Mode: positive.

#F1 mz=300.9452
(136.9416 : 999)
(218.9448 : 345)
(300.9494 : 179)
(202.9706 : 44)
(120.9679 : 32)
Likely inorganic or metal-containing ion. (p = 0.80). Retention 0.5 min.

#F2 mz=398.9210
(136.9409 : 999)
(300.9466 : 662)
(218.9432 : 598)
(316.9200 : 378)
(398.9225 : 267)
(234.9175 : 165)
Likely inorganic or metal-containing ion. (p = 0.80). Retention 0.5 min.

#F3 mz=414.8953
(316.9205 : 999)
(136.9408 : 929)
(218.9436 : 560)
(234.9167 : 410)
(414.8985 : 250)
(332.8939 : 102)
Likely inorganic or metal-containing ion. (p = 0.80). Retention 0.5 min.

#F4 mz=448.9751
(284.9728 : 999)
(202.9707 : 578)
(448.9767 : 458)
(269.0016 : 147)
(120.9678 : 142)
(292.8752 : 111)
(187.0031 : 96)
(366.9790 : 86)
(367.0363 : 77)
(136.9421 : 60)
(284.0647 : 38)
Likely inorganic or metal-containing ion. (p = 0.80). Retention 0.5 min.

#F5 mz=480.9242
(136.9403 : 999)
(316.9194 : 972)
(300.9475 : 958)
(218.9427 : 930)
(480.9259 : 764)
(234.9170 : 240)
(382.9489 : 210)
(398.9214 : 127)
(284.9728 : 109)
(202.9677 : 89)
Likely inorganic or metal-containing ion. (p = 0.80). Retention 0.5 min.

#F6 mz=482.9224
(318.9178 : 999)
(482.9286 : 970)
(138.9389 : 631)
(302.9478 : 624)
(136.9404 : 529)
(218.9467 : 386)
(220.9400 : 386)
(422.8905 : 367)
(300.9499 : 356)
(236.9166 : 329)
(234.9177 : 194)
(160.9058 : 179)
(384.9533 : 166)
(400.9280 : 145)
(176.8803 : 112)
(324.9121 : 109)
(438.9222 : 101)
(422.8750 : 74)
Likely inorganic or metal-containing ion. (p = 0.80). Retention 0.5 min.

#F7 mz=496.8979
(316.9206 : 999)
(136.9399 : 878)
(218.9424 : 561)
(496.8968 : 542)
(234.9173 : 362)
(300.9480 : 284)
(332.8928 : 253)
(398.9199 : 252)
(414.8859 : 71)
Likely inorganic or metal-containing ion. (p = 0.80). Retention 0.5 min.

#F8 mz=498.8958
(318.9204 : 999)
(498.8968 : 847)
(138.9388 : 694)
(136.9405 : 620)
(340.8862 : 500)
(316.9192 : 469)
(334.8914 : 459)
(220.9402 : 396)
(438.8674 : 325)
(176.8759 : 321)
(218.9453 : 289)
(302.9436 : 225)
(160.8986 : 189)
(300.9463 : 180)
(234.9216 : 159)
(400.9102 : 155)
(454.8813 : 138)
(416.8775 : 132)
Likely inorganic or metal-containing ion. (p = 0.80). Retention 0.5 min.

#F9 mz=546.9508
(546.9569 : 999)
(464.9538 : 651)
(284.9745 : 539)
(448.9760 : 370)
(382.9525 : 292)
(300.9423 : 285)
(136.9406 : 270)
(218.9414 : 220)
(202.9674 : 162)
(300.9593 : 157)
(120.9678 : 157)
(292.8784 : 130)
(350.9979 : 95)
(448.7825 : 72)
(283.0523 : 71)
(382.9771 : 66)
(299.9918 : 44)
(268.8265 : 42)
Likely inorganic or metal-containing ion. (p = 0.80). Retention 0.5 min.

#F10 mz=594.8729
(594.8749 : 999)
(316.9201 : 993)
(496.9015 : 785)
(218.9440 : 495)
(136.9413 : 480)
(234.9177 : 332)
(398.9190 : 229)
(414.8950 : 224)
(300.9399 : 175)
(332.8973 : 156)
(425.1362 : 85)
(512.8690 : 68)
Likely inorganic or metal-containing ion. (p = 0.80). Retention 0.5 min.

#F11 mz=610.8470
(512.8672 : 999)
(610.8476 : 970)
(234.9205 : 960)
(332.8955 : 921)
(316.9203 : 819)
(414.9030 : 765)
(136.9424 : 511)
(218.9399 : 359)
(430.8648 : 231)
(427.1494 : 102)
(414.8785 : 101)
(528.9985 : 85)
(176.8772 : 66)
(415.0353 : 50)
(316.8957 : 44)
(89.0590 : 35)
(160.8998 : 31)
Likely inorganic or metal-containing ion. (p = 0.80). Retention 0.5 min.

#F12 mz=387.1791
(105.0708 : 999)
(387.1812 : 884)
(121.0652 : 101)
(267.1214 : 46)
Tentatively Cc1ccc(C2OC3COC(c4ccc(C)cc4)OC3C(C(O)CO)O2)cc1 (C22H26O6, [M+H]+). (p = 0.50). Retention 0.5 min.
Annotated peaks: 105.0708 C8H9+ | 121.0652 C8H9O+ | 387.1812 C22H27O6+ precursor
Chance of each structure for C22H26O6 [M+H]+: Cc1ccc(C2OC3COC(c4ccc(C)cc4)OC3C(C(O)CO)O2)cc1, p=0.50 | Cc1ccc(C2OCC(C3OC(c4ccc(C)cc4)OC3C(O)CO)O2)cc1, p=0.05 | Cc1ccc(C2OCC(C(O)C(O)C3COC(c4ccc(C)cc4)O3)O2)cc1, p=0.04 | none of these, p=0.41

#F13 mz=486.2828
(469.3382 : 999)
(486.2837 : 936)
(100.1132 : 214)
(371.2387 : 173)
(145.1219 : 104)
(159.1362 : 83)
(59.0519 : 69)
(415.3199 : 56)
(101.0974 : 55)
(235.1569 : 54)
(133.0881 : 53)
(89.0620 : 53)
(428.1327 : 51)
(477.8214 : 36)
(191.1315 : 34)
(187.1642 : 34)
Fragments with one fitting formula: 101.0974 C6H13O+, 100.1132 C6H14N+. Retention 0.6 min.

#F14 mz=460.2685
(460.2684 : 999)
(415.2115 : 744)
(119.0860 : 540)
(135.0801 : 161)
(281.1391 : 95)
Tentative composition C26H38NO6+. (p = 0.59). Retention 0.6 min.
Annotated peaks: 119.0860 C9H11+ | 135.0801 C9H11O+ | 281.1391 C15H21O5+ (C11H17NO lost) | 415.2115 C24H31O6+ (C2H7N lost) | 460.2684 C26H38NO6+ precursor

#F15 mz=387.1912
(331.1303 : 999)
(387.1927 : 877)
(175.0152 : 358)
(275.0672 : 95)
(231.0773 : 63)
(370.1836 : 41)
Mass differences fit C4H8 to 331.1303. Tentative formulas, best first: C19H32O6P+ (81% of fragment height). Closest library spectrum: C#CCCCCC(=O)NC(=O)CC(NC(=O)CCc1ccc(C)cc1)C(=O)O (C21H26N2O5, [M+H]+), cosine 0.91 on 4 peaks; too weak to name it. Retention 0.8 min.

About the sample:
Species: Homo sapiens
Treatment: before aromatase inhibitor therapy
Clinical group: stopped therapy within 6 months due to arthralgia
Time: baseline
Method: positive mode
Material: serum
Study: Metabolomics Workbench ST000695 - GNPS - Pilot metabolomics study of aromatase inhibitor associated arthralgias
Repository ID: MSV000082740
